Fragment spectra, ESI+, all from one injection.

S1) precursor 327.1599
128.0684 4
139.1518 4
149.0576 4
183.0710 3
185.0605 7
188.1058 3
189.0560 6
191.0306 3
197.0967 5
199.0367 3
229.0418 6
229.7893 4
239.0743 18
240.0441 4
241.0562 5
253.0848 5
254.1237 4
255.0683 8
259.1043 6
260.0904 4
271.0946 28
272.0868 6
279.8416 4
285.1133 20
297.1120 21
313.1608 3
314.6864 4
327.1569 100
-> Tentative composition C20H23O4+. Retention 8.5 min.

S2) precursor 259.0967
145.0619 3
151.0390 2 <C8H7O3+>
152.0528 2
161.0641 2
161.9466 2
162.0285 2
173.0634 2
177.0514 2
185.1367 2
189.0520 7
202.0271 4
205.0483 11 <C11H9O4+ (C4H6 lost)>
216.9980 2
217.0496 8 <C12H9O4+ (C3H6 lost)>
217.0822 3
219.0550 3
226.0629 2
227.0731 9
229.0488 21 <C13H9O4+ (C2H6 lost)>
229.0916 3
230.0586 5
231.0641 3 <C13H11O4+ (C2H4 lost)>
231.1059 2
241.0868 7 <C15H13O3+ (H2O lost)>
243.0645 2 <C14H11O4+ (CH4 lost)>
244.0651 2
253.9503 2
259.0968 100 <C15H15O4+ precursor>
-> C15H15O4+; most likely C15H14O4 as [M+H]+. No structure assigned. Estimated probability 0.71. Retention 8.2 min.

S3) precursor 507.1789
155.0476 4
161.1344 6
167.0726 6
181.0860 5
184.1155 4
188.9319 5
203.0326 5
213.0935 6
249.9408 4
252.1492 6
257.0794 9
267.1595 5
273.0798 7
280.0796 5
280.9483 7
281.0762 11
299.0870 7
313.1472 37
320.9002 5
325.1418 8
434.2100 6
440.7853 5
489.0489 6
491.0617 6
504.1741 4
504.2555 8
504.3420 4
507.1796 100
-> Tentative composition C30H28NaO6+. This scan alone may not settle the call. Retention 8.4 min.

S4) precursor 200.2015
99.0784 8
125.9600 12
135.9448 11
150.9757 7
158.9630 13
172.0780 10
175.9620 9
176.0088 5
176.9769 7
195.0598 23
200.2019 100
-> Tentative composition C12H26NO+. This scan alone may not settle the call. Retention 8.3 min.

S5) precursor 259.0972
100.8622 1
143.0868 3 <C11H11+>
149.0489 1
161.0626 6
173.0595 5 <C11H9O2+ (C4H6O2 lost)>
177.0514 2
185.0332 1
187.0785 1
189.0358 2
189.0871 1
190.0595 2
192.9447 1
201.0557 5 <C12H9O3+ (C3H6O lost)>
202.0628 4
204.0367 2
205.0219 2
205.0490 12 <C11H9O4+ (C4H6 lost)>
213.0295 1
215.0381 2
216.0589 2
217.0504 5 <C12H9O4+ (C3H6 lost)>
217.0870 2 <C13H13O3+ (C2H2O lost)>
227.0713 8 <C14H11O3+ (CH4O lost)>
229.0467 16
229.0899 3
231.0545 2
244.0735 8
259.0948 100 <C15H15O4+ precursor>
-> Ion formula C15H15O4+; adduct and structure open. Estimated probability 0.98. Retention 8.2 min.
Ranked candidates for C15H14O4 [M+H]+: 5-Methoxyseselin, COc1cc2c(c3oc(=O)ccc13)C=CC(C)(C)O2: 9%; Xanthoxyletin, COc1c2c(cc3oc(=O)ccc13)OC(C)(C)C=C2: 8%; Alloxanthoxyletin, COc1cc2oc(=O)ccc2c2c1C=CC(C)(C)O2: 6%; something else: 77%

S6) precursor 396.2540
79.0551 7 <C6H7+>
82.0652 7 <C5H8N+>
107.0887 17
121.0298 50 <C7H5O2+>
135.1143 8
150.0565 17 <C8H8NO2+>
158.1088 8
158.9164 7
166.0511 100 <C8H8NO3+>
167.0546 7
189.0848 13
195.1277 7
213.0522 7
215.9129 7
234.1123 11 <C13H16NO3+>
255.1370 6 <C17H19O2+>
276.1570 7
281.0833 17
300.1217 8
314.2023 7
328.1925 24 <C20H26NO3+ (C5H8 lost)>
349.0648 7
367.3835 7
376.2409 7
378.1750 8
389.1075 7
393.8280 7
396.2530 88 <C25H34NO3+ precursor>
-> Tentative composition C25H34NO3+. This scan alone may not settle the call. Estimated probability 0.88. Retention 8.4 min.

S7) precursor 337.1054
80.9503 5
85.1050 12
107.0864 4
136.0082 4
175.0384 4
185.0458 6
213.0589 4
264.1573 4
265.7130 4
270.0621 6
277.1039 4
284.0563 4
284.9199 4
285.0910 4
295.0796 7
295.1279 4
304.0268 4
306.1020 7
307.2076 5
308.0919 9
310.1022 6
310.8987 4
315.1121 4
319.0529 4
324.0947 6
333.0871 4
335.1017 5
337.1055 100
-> By mass alone: 107.0864 C8H11+. Retention 8.2 min.

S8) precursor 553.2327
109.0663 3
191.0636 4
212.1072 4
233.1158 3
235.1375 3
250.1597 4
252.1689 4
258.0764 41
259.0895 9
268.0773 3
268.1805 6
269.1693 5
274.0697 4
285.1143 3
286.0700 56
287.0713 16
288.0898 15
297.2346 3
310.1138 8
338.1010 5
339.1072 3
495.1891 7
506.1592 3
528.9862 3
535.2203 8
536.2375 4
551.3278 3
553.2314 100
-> Mass differences fit H2O to 535.2203. By mass alone: 109.0663 C7H9O+. Retention 8.5 min.

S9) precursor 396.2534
81.0713 6 <C6H9+>
93.0691 7 <C7H9+>
95.0517 6
107.0868 6 <C8H11+>
120.0467 6
121.0308 33
135.0489 6
150.0560 20 <C8H8NO2+>
151.0667 5
159.1158 6 <C12H15+>
161.1311 8
163.1490 8 <C12H19+>
166.0168 8
166.0495 100 <C8H8NO3+>
167.0536 14
219.1275 6
234.1133 12 <C13H16NO3+>
250.1660 8
251.8300 6
263.1038 6
264.1858 7
273.0596 11
285.0451 6
328.1908 24 <C20H26NO3+ (C5H8 lost)>
349.0639 6
372.1140 5
394.6888 9
396.2526 59 <C25H34NO3+ precursor>
-> Tentative composition C25H34NO3+. This scan alone may not settle the call. Estimated probability 0.88. Retention 8.4 min.

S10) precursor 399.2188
121.0258 5
184.8014 8
186.1399 6
213.0665 10
228.0404 5
229.0523 6
236.7733 5
242.0524 5
249.1268 5 <C18H17O+>
255.1040 6 <C16H15O3+>
259.1003 10
271.0977 12 <C16H15O4+>
276.2567 7
297.1140 10 <C18H17O4+>
297.1527 5
313.1447 35 <C19H21O4+ (C5H10O lost)>
325.1397 8
326.1397 6
351.1567 5 <C22H23O4+ (C2H8O lost)>
361.1831 5
371.2055 5
377.2933 8
381.2059 100 <C24H29O4+ (H2O lost)>
381.3090 6
381.4334 5
382.2068 14
397.2677 5
399.2239 33
-> Ion formula C24H31O5+; adduct and structure open. This scan alone may not settle the call. Estimated probability 0.97. Retention 8.5 min.

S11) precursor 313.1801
111.0257 3
117.0757 2
123.1136 2
149.0602 5 <C9H9O2+>
161.0608 4 <C10H9O2+>
173.0639 3
188.0794 2
189.0109 3
189.0552 36 <C11H9O3+>
196.9945 2
201.0562 10 <C12H9O3+>
213.0315 2
215.0718 21 <C13H11O3+ (C7H14 lost)>
227.0731 4
227.1080 5 <C15H15O2+ (C5H10O lost)>
256.8235 2
257.0691 3
257.1163 37 <C16H17O3+ (C4H8 lost)>
258.0983 3
258.1213 4
268.9684 2
288.9790 3
297.2024 2
297.2466 2
300.1938 3
301.0757 2
311.1141 2
313.1801 100 <C20H25O3+ precursor>
-> C20H25O3+; most likely C20H24O3 as [M+H]+. No structure assigned. Estimated probability 0.89. Retention 8.6 min.

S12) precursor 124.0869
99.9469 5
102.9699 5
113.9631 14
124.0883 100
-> Tentative composition C6H10N3+. Retention 8.5 min.

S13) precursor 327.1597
111.1176 3 <C8H15+>
118.0887 3
153.0728 3
183.0769 5
186.2208 3
186.9835 3
189.0557 4 <C11H9O3+>
203.0350 3 <C11H7O4+>
211.0745 5 <C14H11O2+>
213.0603 5
238.0990 3
239.0163 5
239.0708 28 <C15H11O3+ (C5H12O lost)>
240.0784 3
241.0492 11 <C14H9O4+ (C6H14 lost)>
241.0915 3
255.1015 3 <C16H15O3+ (C4H8O lost)>
259.0938 10
260.0940 4
271.0969 12 <C16H15O4+ (C4H8 lost)>
272.0775 4
273.1197 4
285.1183 8
297.1138 25 <C18H17O4+ (C2H6 lost)>
313.1770 5
324.1059 4
325.1246 4
327.1592 100 <C20H23O4+ precursor>
-> C20H23O4+; most likely C20H22O4 as [M+H]+. No structure assigned. Estimated probability 0.88. Retention 8.6 min.
Ranked candidates for C20H22O4 [M+H]+: Dentatin, C=CC(C)(C)c1c2c(c(OC)c3ccc(=O)oc13)C=CC(C)(C)O2: 32%; COc1cc(C=Cc2cc(O)c(CC=C(C)C)c(O)c2)ccc1O: 13%; COc1c(O)cc(C=Cc2cc(O)cc(O)c2)cc1CC=C(C)C: 4%; something else: 51%

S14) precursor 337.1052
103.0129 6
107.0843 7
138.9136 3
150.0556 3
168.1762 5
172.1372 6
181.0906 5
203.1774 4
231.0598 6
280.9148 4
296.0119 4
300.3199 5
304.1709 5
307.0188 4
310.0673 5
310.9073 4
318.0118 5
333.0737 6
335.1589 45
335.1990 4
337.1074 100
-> Tentative composition C18H18NaO5+. This scan alone may not settle the call. Retention 8.6 min.

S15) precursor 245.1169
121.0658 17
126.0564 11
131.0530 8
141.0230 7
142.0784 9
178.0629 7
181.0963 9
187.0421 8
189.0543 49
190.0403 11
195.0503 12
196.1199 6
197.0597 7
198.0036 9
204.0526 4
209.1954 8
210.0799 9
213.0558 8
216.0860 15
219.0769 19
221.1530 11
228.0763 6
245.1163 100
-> [M+H]+ of C15H16O3; a weak lead is Osthole, COc1ccc2ccc(=O)oc2c1CC=C(C)C or something close to it. Retention 8.5 min.

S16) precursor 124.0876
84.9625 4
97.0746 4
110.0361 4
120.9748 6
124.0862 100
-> Tentative composition C6H10N3+. This scan alone may not settle the call. Retention 8.4 min.

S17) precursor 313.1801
105.0346 4 <C7H5O+>
109.1010 3 <C8H13+>
128.0622 3
131.0860 5 <C10H11+>
145.0685 3
149.0604 16 <C9H9O2+>
161.0598 6 <C10H9O2+>
173.0590 25 <C11H9O2+>
174.0642 3
187.0779 15
189.0530 74
190.0560 12
195.0812 3 <C14H11O+>
197.0655 3
201.0530 12
202.0220 3
215.0725 31 <C13H11O3+ (C7H14 lost)>
227.0646 5
227.1045 4
242.0933 4
257.1166 59 <C16H17O3+ (C4H8 lost)>
257.1786 3
258.1190 13
259.0986 4
261.2091 4
293.7245 4
311.3513 3
313.1812 100 <C20H25O3+ precursor>
-> Ion formula C20H25O3+; adduct and structure open. This scan alone may not settle the call. Estimated probability 0.94. Retention 8.5 min.

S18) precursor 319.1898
111.1170 10 <C8H15+>
118.0284 5
119.0884 6
135.0759 6
164.0452 5
167.1433 5 <C11H19O+>
177.0544 41 <C10H9O3+>
194.8630 9
195.0652 100 <C10H11O4+>
212.0868 7
252.8724 6
259.0470 6
259.0906 3
277.1007 5
281.0835 8
283.0239 6
284.9279 8
286.0574 6
295.6796 6
301.2147 5
306.1905 6
315.1158 8
317.2971 6
-> Tentative composition C19H27O4+. Estimated probability 0.80. Retention 8.3 min.
Ranked candidates for C19H26O4 [M+H]+: CCC(=O)c1c(O)cc(O)c(CC=C(C)CCC=C(C)C)c1O: 14%; COc1cc(O)c(C(C)=O)c(O)c1CC=C(C)CCC=C(C)C: 5%; something else: 81%

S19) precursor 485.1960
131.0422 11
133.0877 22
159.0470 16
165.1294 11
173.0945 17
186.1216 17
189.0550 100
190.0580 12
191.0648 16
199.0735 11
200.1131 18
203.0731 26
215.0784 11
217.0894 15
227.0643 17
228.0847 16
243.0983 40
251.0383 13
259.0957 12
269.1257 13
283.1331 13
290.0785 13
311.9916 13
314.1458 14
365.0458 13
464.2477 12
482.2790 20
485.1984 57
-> Ion formula C30H29O6+; adduct and structure open. This scan alone may not settle the call. Much of the strong signal is not assigned to this ion. Retention 8.5 min.

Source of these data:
Organism or sample type: Citrus sinensis
Instrument: maXis 4G
Preparation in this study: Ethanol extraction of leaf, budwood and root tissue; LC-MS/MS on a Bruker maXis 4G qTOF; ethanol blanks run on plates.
Extract: ethanol
Strain: Valencia scion
Disease rating: 2.5
Material: Roots
Setting: orchard grove
Genotype: rootstock Swingle
Data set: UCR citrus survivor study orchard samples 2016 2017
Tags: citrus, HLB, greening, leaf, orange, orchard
